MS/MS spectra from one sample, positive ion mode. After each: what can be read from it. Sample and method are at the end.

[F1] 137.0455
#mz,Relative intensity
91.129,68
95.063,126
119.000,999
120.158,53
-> Ion formula probably C5H5N4O+. This scan alone may not settle the call. Much of the strong signal is not assigned to this ion. Observed at 3.5 min.

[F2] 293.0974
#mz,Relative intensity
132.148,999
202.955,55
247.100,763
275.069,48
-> Ion formula probably C10H17N2O8+. Another ion of the same compound would help confirm this. Much of the strong signal is not assigned to this ion. Observed at 3.6 min.

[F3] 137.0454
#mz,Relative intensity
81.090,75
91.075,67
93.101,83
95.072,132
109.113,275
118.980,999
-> Ion formula probably C5H5N4O+. This scan alone may not settle the call. Much of the strong signal is not assigned to this ion. Observed at 3.5 min.

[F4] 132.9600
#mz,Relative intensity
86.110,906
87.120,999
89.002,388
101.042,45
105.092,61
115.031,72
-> Likely inorganic or metal-containing ion. This scan alone may not settle the call. (p = 0.78). Observed at 3.6 min.

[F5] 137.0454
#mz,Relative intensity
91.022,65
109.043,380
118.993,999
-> Ion formula probably C5H5N4O+. This scan alone may not settle the call. Much of the strong signal is not assigned to this ion. Observed at 3.6 min.

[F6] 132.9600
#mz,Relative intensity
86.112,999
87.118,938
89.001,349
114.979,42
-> Likely inorganic or metal-containing ion. This scan alone may not settle the call. (p = 0.78). Observed at 3.5 min.

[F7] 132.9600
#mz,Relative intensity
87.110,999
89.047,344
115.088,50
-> Likely inorganic or metal-containing ion. This scan alone may not settle the call. (p = 0.78). Observed at 3.6 min.

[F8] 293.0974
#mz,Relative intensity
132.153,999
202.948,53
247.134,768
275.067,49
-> Ion formula probably C10H17N2O8+. Another ion of the same compound would help confirm this. Much of the strong signal is not assigned to this ion. Observed at 3.5 min.

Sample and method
Acquired on: LTQ Orbitrap Velos (Thermo Scientific)
Preparation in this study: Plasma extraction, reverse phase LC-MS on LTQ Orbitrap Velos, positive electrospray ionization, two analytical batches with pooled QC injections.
Run type: pooled QC
Dataset: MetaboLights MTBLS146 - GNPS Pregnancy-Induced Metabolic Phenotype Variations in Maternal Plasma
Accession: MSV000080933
